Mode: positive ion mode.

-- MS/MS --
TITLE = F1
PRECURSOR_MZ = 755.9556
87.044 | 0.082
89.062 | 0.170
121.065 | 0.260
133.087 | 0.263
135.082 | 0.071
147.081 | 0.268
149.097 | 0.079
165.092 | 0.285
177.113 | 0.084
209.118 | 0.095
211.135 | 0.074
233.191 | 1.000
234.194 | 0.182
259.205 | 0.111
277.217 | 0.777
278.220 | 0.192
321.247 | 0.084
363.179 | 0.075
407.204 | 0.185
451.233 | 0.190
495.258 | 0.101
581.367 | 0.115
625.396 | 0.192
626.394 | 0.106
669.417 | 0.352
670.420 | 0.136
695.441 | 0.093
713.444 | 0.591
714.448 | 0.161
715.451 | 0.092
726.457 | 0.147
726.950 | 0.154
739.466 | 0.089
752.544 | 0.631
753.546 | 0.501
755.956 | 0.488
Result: By mass alone: 149.097 C10H13O+, 87.044 C4H7O2+. Elutes at 8.8 min.

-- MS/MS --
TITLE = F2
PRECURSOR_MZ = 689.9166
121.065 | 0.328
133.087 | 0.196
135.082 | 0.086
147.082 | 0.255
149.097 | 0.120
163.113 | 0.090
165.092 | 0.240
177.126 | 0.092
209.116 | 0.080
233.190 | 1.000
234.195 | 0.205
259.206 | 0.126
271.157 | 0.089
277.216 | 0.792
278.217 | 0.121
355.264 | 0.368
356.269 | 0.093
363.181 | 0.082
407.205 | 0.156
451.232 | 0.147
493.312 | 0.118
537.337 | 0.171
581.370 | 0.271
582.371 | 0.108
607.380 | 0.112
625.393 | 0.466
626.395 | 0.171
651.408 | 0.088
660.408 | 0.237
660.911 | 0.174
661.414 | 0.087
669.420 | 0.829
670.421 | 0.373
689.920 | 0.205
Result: By mass alone: 163.113 C11H15O+, 135.082 C9H11O+. Elutes at 8.9 min.

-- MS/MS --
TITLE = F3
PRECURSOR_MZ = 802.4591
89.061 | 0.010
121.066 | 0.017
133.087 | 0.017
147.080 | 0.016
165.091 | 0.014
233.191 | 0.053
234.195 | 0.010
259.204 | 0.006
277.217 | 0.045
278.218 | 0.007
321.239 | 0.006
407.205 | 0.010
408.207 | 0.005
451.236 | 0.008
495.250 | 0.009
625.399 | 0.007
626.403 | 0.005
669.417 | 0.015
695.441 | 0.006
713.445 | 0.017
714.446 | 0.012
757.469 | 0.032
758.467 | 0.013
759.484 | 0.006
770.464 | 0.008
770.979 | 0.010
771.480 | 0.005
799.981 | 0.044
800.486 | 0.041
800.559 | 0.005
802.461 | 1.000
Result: By mass alone: 121.066 C8H9O+, 89.061 C4H9O2+. Commonly read as 89.061 (polyethylene glycol unit), though other structures fit. Elutes at 8.8 min.

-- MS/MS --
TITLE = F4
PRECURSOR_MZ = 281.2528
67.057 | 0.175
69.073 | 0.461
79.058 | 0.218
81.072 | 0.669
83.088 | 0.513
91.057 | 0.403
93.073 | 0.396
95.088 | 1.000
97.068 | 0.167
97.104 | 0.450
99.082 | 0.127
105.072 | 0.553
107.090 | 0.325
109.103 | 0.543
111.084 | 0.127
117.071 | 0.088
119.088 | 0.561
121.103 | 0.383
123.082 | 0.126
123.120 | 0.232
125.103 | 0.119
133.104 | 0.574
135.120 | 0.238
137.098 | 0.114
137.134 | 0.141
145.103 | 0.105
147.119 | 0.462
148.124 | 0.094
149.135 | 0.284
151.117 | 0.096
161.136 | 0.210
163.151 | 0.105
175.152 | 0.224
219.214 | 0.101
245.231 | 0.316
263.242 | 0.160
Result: Losses from the precursor: H2O to 263.242. Elutes at 7.9 min.

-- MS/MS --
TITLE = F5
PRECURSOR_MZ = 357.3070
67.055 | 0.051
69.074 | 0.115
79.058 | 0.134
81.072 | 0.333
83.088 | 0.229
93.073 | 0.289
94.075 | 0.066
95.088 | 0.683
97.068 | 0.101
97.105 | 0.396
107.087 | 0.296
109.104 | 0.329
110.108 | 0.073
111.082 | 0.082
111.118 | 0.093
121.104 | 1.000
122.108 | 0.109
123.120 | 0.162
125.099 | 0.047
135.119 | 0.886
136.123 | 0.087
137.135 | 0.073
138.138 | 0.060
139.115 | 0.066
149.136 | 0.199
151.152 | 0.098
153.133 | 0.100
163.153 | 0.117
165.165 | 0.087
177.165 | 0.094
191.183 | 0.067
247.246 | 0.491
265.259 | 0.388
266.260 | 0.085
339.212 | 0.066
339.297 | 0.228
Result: Losses from the precursor: H2O to 339.297. By mass alone: 111.118 C8H15+, 67.055 C5H7+. Elutes at 7.9 min.

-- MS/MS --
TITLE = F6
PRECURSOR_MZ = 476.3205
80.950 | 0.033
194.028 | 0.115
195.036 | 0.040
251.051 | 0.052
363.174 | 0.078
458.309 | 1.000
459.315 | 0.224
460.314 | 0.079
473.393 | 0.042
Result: Best ion formula, uncertain: C28H46NO3S+. (p = 0.53). Elutes at 8.7 min.

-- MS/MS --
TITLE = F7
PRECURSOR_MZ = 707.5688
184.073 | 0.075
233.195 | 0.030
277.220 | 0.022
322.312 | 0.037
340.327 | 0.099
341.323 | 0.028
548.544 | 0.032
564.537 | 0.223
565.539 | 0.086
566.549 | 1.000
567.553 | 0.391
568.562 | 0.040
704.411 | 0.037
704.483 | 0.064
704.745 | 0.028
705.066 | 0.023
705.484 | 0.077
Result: Losses from the precursor: C2H8NO4P to 566.549. Ion formula C38H80N2O7P+; adduct and structure open. Elutes at 8.3 min.

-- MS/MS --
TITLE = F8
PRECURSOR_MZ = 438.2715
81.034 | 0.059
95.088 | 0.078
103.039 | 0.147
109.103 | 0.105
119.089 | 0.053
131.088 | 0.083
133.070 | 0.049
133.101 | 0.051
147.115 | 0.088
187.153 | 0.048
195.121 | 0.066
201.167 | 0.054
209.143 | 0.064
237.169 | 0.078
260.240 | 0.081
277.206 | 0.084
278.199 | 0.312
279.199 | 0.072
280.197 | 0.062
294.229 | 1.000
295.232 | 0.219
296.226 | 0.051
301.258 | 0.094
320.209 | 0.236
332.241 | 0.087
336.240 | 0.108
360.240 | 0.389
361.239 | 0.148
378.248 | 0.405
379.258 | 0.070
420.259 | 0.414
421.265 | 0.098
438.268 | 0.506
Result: By mass alone: 103.039 C4H7O3+, 81.034 C5H5O+. Candidate ion formulas, none certain: C20H40NO9+ 0.90. The first would be C20H39NO9 as [M+H]+. Elutes at 8.2 min.

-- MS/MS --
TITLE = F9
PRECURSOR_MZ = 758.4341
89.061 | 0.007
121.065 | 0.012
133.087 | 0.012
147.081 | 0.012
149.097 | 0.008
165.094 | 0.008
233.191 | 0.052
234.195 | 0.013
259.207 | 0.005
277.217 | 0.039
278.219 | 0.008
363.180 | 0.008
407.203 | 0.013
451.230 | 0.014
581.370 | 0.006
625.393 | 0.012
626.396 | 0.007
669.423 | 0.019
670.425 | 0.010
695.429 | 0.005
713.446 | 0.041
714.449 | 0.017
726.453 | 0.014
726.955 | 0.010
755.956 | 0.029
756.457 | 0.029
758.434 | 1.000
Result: Losses from the precursor: C5H8O4 to 626.396. By mass alone: 149.097 C10H13O+, 89.061 C4H9O2+. Elutes at 8.8 min.

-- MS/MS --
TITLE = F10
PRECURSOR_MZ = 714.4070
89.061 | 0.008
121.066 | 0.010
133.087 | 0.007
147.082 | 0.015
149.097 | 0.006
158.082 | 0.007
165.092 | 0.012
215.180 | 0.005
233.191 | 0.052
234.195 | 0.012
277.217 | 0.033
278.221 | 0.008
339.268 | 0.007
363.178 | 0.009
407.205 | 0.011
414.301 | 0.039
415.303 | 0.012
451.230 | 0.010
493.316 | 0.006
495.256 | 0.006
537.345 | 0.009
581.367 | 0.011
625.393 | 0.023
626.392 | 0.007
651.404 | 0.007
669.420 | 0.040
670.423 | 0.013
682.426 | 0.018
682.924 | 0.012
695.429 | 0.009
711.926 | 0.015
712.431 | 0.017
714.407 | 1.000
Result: By mass alone: 158.082 C7H12NO3+, 121.066 C8H9O+, 89.061 C4H9O2+. Commonly read as 89.061 (polyethylene glycol unit), though other structures fit. Elutes at 8.9 min.

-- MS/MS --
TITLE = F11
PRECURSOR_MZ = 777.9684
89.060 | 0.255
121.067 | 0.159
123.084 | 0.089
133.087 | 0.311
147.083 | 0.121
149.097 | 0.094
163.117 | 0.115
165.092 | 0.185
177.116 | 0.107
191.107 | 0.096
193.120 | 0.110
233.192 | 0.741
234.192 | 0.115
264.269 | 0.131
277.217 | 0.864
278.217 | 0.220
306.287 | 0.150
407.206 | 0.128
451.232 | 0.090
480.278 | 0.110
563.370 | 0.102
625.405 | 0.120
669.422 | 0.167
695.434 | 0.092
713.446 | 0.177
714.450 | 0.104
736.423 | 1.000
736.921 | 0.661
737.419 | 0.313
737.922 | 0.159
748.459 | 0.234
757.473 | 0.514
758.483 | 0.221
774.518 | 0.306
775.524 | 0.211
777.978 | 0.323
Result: By mass alone: 149.097 C10H13O+, 89.060 C4H9O2+. Commonly read as 89.060 (polyethylene glycol unit), though other structures fit. Elutes at 8.8 min.

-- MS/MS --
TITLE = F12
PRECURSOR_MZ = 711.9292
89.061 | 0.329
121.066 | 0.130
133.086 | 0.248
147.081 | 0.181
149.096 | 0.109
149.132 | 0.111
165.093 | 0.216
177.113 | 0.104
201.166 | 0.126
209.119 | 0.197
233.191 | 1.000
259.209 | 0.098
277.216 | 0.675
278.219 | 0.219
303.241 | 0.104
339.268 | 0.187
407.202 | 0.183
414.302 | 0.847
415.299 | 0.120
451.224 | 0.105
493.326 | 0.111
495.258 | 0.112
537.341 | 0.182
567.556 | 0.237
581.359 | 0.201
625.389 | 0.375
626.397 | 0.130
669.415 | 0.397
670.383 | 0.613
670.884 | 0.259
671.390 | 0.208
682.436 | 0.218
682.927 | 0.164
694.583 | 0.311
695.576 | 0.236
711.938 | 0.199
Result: By mass alone: 149.132 C11H17+, 121.066 C8H9O+. Elutes at 8.9 min.

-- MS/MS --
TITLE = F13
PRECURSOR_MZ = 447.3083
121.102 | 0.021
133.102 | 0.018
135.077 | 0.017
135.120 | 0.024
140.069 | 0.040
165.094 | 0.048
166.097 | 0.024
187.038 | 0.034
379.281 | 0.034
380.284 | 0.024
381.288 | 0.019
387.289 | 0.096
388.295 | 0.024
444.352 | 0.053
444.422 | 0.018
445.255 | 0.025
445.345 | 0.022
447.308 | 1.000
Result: Losses from the precursor: C2H4O2 to 387.289. By mass alone: 121.102 C9H13+. Elutes at 8.3 min.

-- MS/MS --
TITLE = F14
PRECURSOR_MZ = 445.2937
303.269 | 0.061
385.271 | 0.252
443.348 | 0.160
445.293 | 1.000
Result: Best ion formula, uncertain: C25H42NaO5+. (p = 0.64). Elutes at 8.5 min.

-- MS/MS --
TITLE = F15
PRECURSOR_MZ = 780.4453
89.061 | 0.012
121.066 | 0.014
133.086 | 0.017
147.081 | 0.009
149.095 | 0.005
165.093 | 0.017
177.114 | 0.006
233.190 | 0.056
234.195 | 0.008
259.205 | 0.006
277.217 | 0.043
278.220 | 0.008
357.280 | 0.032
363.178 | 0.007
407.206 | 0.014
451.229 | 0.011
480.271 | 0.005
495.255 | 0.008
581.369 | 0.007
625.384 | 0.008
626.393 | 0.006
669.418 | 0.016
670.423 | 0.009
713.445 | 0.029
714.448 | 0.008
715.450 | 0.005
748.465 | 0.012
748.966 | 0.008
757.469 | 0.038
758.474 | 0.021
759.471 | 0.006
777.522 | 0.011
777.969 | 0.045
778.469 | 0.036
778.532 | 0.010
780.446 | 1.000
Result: By mass alone: 165.093 C10H13O2+, 121.066 C8H9O+, 89.061 C4H9O2+. Commonly read as 89.061 (polyethylene glycol unit), though other structures fit. Elutes at 8.8 min.

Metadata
Organism: Homo sapiens
MS platform: maXis
Preparation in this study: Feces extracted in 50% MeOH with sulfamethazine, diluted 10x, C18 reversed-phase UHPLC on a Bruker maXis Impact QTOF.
Sample metadata: treatment: with buffer; material: feces; clinical group: HIV infection with opioid and methamphetamine addiction; extract: 50% methanol; method: C18 RP-UHPLC, Bruker maXis Impact
Project: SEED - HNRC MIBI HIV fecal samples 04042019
Keywords: CMI, SEED, HIV, fecal, Human
